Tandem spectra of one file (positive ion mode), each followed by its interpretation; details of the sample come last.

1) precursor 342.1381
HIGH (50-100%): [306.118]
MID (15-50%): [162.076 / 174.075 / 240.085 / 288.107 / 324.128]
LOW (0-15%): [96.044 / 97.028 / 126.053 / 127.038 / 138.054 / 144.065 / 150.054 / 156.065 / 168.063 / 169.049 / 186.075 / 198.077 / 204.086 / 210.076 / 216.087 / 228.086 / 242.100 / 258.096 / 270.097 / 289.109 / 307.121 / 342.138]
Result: Likely formula C12H23NO10 ([M+H]+, ion C12H24NO10+). Confidence 0.96. Elutes at 0.2 min.
Peak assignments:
342.138 C12H24NO10+ precursor
324.128 C12H22NO9+ (loss of H2O)
288.107 C12H18NO7+ (loss of 3 H2O)
240.085 C11H14NO5+
228.086 C10H14NO5+
204.086 C8H14NO5+
186.075 C8H12NO4+
174.075 C7H12NO4+
162.076 C6H12NO4+
156.065 C7H10NO3+
150.054 C8H8NO2+
144.065 C6H10NO3+
138.054 C7H8NO2+
127.038 C6H7O3+

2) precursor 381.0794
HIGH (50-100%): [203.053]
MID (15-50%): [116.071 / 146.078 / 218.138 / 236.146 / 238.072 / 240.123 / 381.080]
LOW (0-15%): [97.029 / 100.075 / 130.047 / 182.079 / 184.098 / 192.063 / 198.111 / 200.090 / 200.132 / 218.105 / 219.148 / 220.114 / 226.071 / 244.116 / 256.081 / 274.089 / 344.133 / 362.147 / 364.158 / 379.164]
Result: Composition C15H18NaO10+; not identified further. This scan alone may not settle the call. Elutes at 0.3 min.

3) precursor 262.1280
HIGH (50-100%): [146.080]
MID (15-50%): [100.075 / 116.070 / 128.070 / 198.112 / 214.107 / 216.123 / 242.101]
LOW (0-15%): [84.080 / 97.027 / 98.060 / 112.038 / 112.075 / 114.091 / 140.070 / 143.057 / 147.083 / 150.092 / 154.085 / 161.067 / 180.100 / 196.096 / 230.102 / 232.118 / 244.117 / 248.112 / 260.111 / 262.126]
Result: Likely formula C11H19NO6 ([M+H]+, ion C11H20NO6+). Confidence 0.83. Elutes at 0.3 min.
Peak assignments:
262.126 C11H20NO6+ precursor
248.112 C10H18NO6+ (loss of CH2)
244.117 C11H18NO5+ (loss of H2O)
216.123 C10H18NO4+ (loss of CH2O2)
214.107 C10H16NO4+ (loss of CH4O2)
198.112 C10H16NO3+ (loss of CH2O2 + H2O)
196.096 C10H14NO3+ (loss of CH6O3)
154.085 C8H12NO2+
146.080 C6H12NO3+
140.070 C7H10NO2+
128.070 C6H10NO2+
116.070 C5H10NO2+
114.091 C6H12NO+
112.075 C6H10NO+
112.038 C5H6NO2+
100.075 C5H10NO+
98.060 C5H8NO+
97.027 C5H5O2+
84.080 C5H10N+

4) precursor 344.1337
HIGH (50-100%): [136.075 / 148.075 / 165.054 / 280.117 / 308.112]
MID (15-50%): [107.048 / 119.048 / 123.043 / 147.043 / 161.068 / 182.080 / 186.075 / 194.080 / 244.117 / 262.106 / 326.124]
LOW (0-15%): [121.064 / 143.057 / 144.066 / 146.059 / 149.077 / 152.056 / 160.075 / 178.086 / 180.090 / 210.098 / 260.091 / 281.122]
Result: Likely N-Fructosyl tyrosine, O=C(O)C(Cc1ccc(O)cc1)NCC1(O)OC(CO)C(O)C1O or a close isomer (C15H21NO8, [M+H]+). Likely class: Carboxylic acids and derivatives. Confidence 0.80. Elutes at 0.3 min.
Chance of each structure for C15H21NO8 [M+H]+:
N-(1-deoxy-fructopyranos-1-yl)-tyrosine betaine, O=C(O)C(Cc1ccc(O)cc1)NCC1(O)OCC(O)C(O)C1O: 0.16
N-Fructosyl tyrosine, O=C(O)C(Cc1ccc(O)cc1)NCC1(O)OC(CO)C(O)C1O: 0.16
O=C(O)C(Cc1ccc(O)cc1)NCC(=O)C(O)C(O)C(O)CO: 0.04
something else: 0.64
Peak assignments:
308.112 C15H18NO6+ (loss of 2 H2O)
280.117 C14H18NO5+ (loss of CH2O2 + H2O)
262.106 C14H16NO4+ (loss of CH6O4)
260.091 C14H14NO4+ (loss of CH8O4)
244.117 C11H18NO5+
194.080 C10H12NO3+
186.075 C8H12NO4+
182.080 C9H12NO3+
178.086 C10H12NO2+
165.054 C9H9O3+
160.075 C10H10NO+
148.075 C9H10NO+
147.043 C9H7O2+
146.059 C9H8NO+
144.066 C6H10NO3+
136.075 C8H10NO+
123.043 C7H7O2+
121.064 C8H9O+
119.048 C8H7O+
107.048 C7H7O+

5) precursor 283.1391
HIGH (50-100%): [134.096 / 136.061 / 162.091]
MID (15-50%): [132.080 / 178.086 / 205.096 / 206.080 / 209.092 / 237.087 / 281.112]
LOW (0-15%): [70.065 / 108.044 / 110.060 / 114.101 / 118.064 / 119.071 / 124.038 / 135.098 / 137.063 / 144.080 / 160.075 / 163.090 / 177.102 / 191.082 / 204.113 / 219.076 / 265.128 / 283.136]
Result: Likely formula C12H18N4O4 ([M+H]+, ion C12H19N4O4+). Likely class: Carboxylic acids and derivatives. This scan alone may not settle the call. Confidence 0.86. Elutes at 0.4 min.
Peak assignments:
283.136 C12H19N4O4+ precursor
265.128 C12H17N4O3+ (loss of H2O)
219.076 C11H11N2O3+ (loss of CH8N2O)
209.092 C10H13N2O3+ (loss of C2H6N2O)
206.080 C11H12NO3+ (loss of CH7N3O)
205.096 C11H13N2O2+ (loss of CH6N2O2)
204.113 C11H14N3O+ (loss of CH5NO3)
178.086 C10H12NO2+
177.102 C10H13N2O+
162.091 C10H12NO+
160.075 C10H10NO+
144.080 C10H10N+
136.061 C4H10NO4+
134.096 C9H12N+
132.080 C9H10N+
124.038 C6H6NO2+
118.064 C8H8N+
114.101 C5H12N3+
110.060 C6H8NO+
108.044 C6H6NO+
70.065 C4H8N+

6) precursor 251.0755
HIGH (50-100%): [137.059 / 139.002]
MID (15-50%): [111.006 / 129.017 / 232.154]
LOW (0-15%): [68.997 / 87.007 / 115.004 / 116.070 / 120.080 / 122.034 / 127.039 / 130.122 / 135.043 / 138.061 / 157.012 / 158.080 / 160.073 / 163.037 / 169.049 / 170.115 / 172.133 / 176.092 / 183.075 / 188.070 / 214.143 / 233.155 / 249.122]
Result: Likely formula C9H14O8 ([M+H]+, ion C9H15O8+). Likely class: Carboxylic acids and derivatives. Confidence 0.78. Elutes at 0.5 min.
Peak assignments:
157.012 C6H5O5+ (loss of C3H10O3)
137.059 C8H9O2+
129.017 C5H5O4+
127.039 C6H7O3+
111.006 C5H3O3+
68.997 C3HO2+

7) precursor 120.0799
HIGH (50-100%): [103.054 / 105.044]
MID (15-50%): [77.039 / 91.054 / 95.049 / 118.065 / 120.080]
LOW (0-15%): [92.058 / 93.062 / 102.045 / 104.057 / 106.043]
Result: Neutral losses: NH3 to 103.054. Small ions: 118.065 C8H8N+, 103.054 C8H7+, 91.054 C7H7+, 77.039 C6H5+. Possible markers: 91.054 (benzyl or tropylium). Elutes at 0.5 min.

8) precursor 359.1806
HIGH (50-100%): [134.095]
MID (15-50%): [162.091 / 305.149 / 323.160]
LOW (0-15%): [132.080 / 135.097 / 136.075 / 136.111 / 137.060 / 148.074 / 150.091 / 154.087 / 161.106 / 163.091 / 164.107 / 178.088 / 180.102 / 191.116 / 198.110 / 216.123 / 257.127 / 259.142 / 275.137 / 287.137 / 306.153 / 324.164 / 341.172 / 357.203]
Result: Likely formula C16H26N2O7 ([M+H]+, ion C16H27N2O7+). Confidence 0.82. Elutes at 0.6 min.
Chance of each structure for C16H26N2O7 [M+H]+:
O=Cc1ccc(CO)n1CCCCNCC(=O)C(O)C(O)C(O)CO (in silico): 0.15
something else: 0.85
Peak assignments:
323.160 C16H23N2O5+ (loss of 2 H2O)
305.149 C16H21N2O4+ (loss of 3 H2O)
287.137 C16H19N2O3+ (loss of H8O4)
275.137 C15H19N2O3+ (loss of CH8O4)
259.142 C15H19N2O2+
257.127 C15H17N2O2+
162.091 C10H12NO+
161.106 C10H13N2+
150.091 C9H12NO+
136.111 C9H14N+
134.095 C9H12N+

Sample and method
Source given for the study: food metagenome
Mass spectrometer: maXis
Sample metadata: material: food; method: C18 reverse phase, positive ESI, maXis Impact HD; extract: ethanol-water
Dataset: GFOP - Food - Plate1-26;28
